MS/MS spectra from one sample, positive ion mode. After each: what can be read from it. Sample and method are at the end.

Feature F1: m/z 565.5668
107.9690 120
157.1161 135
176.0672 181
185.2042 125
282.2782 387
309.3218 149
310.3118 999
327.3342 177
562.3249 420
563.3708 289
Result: Best ion formula, uncertain: C36H73N2O2+. Much of the strong signal is not assigned to this ion. tR 655 s.

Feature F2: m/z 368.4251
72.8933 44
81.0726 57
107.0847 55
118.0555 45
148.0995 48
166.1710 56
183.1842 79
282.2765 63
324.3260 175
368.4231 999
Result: Best ion formula, uncertain: C25H54N+. This scan alone may not settle the call. tR 658 s.

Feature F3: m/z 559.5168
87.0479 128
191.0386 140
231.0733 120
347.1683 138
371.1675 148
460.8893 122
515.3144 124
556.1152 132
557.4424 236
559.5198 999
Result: Best ion formula, uncertain: C34H68N2NaO2+. This ion alone may not settle the call. tR 665 s.

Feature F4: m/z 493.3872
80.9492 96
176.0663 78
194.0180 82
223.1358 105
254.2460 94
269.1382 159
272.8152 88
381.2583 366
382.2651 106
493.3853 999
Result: Best ion formula, uncertain: C28H54NaO5+. This scan alone may not settle the call. tR 685 s.

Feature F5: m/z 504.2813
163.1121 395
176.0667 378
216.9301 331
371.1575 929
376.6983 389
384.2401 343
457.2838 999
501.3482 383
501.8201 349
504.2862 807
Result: Small ions: 163.1121 C11H15O+. No formula scored well. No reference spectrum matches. tR 693 s.

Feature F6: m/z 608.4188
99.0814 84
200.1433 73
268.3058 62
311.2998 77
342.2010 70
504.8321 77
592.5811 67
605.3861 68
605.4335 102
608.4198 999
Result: Best ion formula, uncertain: C36H60NNaO3P+. This ion alone may not settle the call. tR 709 s.

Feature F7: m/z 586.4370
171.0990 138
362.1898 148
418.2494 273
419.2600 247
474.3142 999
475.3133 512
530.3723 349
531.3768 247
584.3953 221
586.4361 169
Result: Best ion formula, uncertain: C36H61NO3P+. This scan alone may not settle the call. tR 712 s.

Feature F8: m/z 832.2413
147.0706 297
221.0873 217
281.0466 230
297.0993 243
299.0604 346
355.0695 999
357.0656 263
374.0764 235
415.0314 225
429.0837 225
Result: No formula scored well. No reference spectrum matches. tR 714 s.

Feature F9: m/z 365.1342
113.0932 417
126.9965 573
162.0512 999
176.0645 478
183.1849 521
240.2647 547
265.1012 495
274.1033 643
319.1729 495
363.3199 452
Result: Best ion formula, uncertain: C20H22NaO5+. This scan alone may not settle the call. Much of the strong signal is not assigned to this ion. tR 715 s.

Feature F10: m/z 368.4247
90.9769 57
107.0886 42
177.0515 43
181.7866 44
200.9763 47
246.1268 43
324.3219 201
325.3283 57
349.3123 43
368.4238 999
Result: Best ion formula, uncertain: C25H54N+. tR 721 s.

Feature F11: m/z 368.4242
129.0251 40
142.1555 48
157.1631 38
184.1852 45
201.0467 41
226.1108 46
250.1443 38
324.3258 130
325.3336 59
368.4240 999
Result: Best ion formula, uncertain: C25H54N+. This scan alone may not settle the call. tR 752 s.

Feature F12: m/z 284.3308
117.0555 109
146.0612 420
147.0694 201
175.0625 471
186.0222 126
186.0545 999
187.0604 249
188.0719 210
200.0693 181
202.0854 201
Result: Best ion formula, uncertain: C19H42N+. Much of the strong signal is not assigned to this ion. tR 755 s.

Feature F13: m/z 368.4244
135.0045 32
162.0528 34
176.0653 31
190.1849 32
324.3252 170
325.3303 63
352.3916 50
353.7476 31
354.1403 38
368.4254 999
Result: Best ion formula, uncertain: C25H54N+. This scan alone may not settle the call. tR 783 s.

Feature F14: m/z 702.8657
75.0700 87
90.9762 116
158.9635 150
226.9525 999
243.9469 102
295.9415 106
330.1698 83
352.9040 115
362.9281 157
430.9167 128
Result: Reads as salt cluster ion (C10H6O16F6Na9+). This scan alone may not settle the call. tR 794 s.

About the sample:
Sample origin: Pseudomonas aeruginosa
MS platform: maXis
Preparation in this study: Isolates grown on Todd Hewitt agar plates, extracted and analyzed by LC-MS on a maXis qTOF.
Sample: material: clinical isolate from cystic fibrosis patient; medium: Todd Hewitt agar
Dataset: CF Strains Todd Hewitt Agar
MassIVE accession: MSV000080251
